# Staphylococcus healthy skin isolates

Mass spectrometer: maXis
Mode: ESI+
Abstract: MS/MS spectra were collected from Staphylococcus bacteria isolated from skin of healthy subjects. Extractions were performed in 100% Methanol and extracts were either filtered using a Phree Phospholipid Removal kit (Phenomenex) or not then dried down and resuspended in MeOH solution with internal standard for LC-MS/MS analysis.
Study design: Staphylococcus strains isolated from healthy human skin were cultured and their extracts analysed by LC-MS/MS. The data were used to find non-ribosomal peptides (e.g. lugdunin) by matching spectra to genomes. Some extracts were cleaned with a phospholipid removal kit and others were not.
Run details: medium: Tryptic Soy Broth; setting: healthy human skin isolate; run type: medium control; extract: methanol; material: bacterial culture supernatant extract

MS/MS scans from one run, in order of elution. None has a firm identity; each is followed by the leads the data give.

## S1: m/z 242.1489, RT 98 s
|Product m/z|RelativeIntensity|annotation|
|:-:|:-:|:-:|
|86.0957|10|C5H12N+ (C6H8N2O3 lost)|
|197.1272|30|C10H17N2O2+ (CH3NO lost)|
|225.0546|3||
|225.1235|100|C11H17N2O3+ (NH3 lost)|
|226.1245|14||
|242.1488|44|C11H20N3O3+ precursor|
Interpretation: [M+H]+ of C11H19N3O3; probably CC(C)CC1NC(=O)C(CCC(N)=O)NC1=O or a near isomer. Class: Carboxylic acids and derivatives. Confidence 0.70.
Candidates for C11H19N3O3 [M+H]+, with the chance of each: CC(C)CC1NC(=O)C(CCC(N)=O)NC1=O, p=0.70; none of these, p=0.30

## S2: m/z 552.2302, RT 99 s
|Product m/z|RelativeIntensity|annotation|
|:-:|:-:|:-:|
|136.0758|8|C8H10NO+|
|156.0765|4||
|187.0690|3||
|203.1017|100|C8H15N2O4+|
|204.1073|8||
|215.1441|4|C15H19O+|
|244.1287|7|C10H18N3O4+|
|259.0953|5||
|322.1819|4||
|350.1346|11||
|366.1614|6||
|432.2043|3||
|549.2394|3||
|550.2817|4||
|552.2286|19|C24H34N5O10+ precursor|
Interpretation: C24H34N5O10+; most likely C24H33N5O10 as [M+H]+. No structure assigned. Class: Polypeptides. This scan alone may not settle the call. Confidence 0.90.
Candidates for C24H33N5O10 [M+H]+, with the chance of each: CC(NC(=O)C(N)CC(=O)O)C(=O)NC(Cc1ccc(O)cc1)C(=O)N1CCCC1C(=O)NC(CO)C(=O)O, p=0.44; none of these, p=0.56

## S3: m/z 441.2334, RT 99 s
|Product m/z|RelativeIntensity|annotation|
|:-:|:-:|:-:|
|147.0772|3||
|169.1338|20|C9H17N2O+|
|173.1290|3||
|197.1283|11|C10H17N2O2+|
|201.1230|3||
|227.1024|25|C10H15N2O4+|
|230.1127|45|C9H16N3O4+|
|231.1178|4||
|244.1284|90|C10H18N3O4+ (C10H15NO3 lost)|
|245.1134|11|C10H17N2O5+ (C10H16N2O2 lost)|
|326.1701|26|C15H24N3O5+ (C5H9NO2 lost)|
|327.1714|4||
|329.1810|3||
|441.2334|100|C20H33N4O7+ precursor|
Interpretation: C20H33N4O7+; most likely C20H32N4O7 as [M+H]+. No structure assigned. Confidence 0.82.
Candidates for C20H32N4O7 [M+H]+, with the chance of each: CC(C)C(NC(=O)C1CCCN1)C(=O)NC(CCC(=O)O)C(=O)N1CCCC1C(=O)O (in silico), p=0.11; none of these, p=0.89

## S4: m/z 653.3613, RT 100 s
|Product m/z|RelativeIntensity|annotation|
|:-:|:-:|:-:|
|129.1016|19|C6H13N2O+|
|169.1312|11||
|175.1217|7|C11H15N2+|
|197.1297|13|C10H17N2O2+|
|213.1207|6||
|215.1373|17||
|216.1438|7||
|242.1458|8|C6H20N5O5+|
|244.0777|6||
|244.1284|57||
|245.1327|9||
|267.1313|6||
|279.1350|6||
|286.1731|23||
|376.1849|13||
|376.2169|7||
|414.2398|41||
|428.2454|7||
|547.2829|6||
|564.3201|9||
|651.3378|8||
|653.3633|100|C29H49N8O9+ precursor|
Interpretation: C29H49N8O9+; most likely C29H48N8O9 as [M+H]+. No structure assigned. This scan alone may not settle the call. Confidence 0.82.

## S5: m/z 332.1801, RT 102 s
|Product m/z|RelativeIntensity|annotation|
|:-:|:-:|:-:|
|110.0713|26|C5H8N3+|
|129.1062|16||
|148.0582|15||
|159.0914|16|C10H11N2+ (C4H15NO6 lost)|
|185.1326|14||
|185.1608|29||
|187.1073|23|C8H15N2O3+ (C6H11NO3 lost)|
|187.1424|20|C9H19N2O2+ (C5H7NO4 lost)|
|198.0789|16||
|211.1388|16||
|213.1575|36|C11H21N2O2+ (C3H5NO4 lost)|
|215.1024|100|C9H15N2O4+ (C5H11NO2 lost)|
|215.1406|79|C10H19N2O3+ (C4H7NO3 lost)|
|216.1081|14||
|217.0844|15|C13H13O3+ (CH13N3O3 lost)|
|227.1710|14||
|229.1532|29|C11H21N2O3+ (C3H5NO3 lost)|
|233.1117|43|C9H17N2O5+ (C5H9NO lost)|
|243.1290|29||
|253.0971|17||
|330.1986|16||
|332.1835|45|C14H26N3O6+ precursor|
Interpretation: Ion formula probably C14H26N3O6+. Confidence 0.53.

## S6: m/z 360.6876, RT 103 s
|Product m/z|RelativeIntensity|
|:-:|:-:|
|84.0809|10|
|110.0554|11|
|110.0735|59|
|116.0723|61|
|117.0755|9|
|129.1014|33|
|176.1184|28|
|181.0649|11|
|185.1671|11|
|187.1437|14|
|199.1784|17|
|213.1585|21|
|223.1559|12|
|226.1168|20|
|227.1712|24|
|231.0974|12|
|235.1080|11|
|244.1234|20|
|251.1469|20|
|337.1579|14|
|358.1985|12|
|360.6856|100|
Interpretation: By mass alone: 116.0723 C5H10NO2+, 84.0809 C5H10N+.

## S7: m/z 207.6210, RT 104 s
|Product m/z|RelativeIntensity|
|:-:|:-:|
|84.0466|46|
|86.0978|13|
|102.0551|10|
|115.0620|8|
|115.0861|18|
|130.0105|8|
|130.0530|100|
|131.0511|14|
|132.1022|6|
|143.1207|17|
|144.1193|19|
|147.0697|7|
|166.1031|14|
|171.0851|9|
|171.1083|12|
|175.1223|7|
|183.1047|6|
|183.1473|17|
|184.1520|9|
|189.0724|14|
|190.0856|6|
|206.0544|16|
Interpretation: No confident match or formula.

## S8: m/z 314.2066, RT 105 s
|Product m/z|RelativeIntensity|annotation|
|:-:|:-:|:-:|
|86.0980|13|C5H12N+|
|110.0700|16|C5H8N3+|
|115.0834|9||
|116.0723|21|C5H10NO2+ (C10H18N2O2 lost)|
|129.1007|8|C6H13N2O+ (C9H15NO3 lost)|
|143.1189|22|C7H15N2O+ (C8H13NO3 lost)|
|157.1301|11||
|169.1333|44|C9H17N2O+ (C6H11NO3 lost)|
|171.1150|11|C13H15+ (C2H13N3O4 lost)|
|173.1338|16|C13H17+ (C2H11N3O4 lost)|
|185.1005|8||
|185.1277|12|C9H17N2O2+ (C6H11NO2 lost)|
|197.1037|12||
|197.1304|37|C10H17N2O2+ (C5H11NO2 lost)|
|201.1226|10|C9H17N2O3+ (C6H11NO lost)|
|203.1378|10|C9H19N2O3+ (C6H9NO lost)|
|215.1397|81|C10H19N2O3+ (C5H9NO lost)|
|227.1730|26|C12H23N2O2+ (C3H5NO2 lost)|
|229.1589|9||
|234.1308|10||
|244.1644|24|C11H22N3O3+ (C4H6O lost)|
|314.2067|100|C15H28N3O4+ precursor|
Interpretation: C15H28N3O4+; most likely C15H27N3O4 as [M+H]+. No structure assigned. This scan alone may not settle the call. Confidence 0.92.
Candidates for C15H27N3O4 [M+H]+, with the chance of each: Pro-Val-Val, CC(C)C(NC(=O)C(NC(=O)C1CCCN1)C(C)C)C(=O)O, p=0.47; Val-Pro-Val, CC(C)C(N)C(=O)N1CCCC1C(=O)NC(C(=O)O)C(C)C, p=0.04; none of these, p=0.49
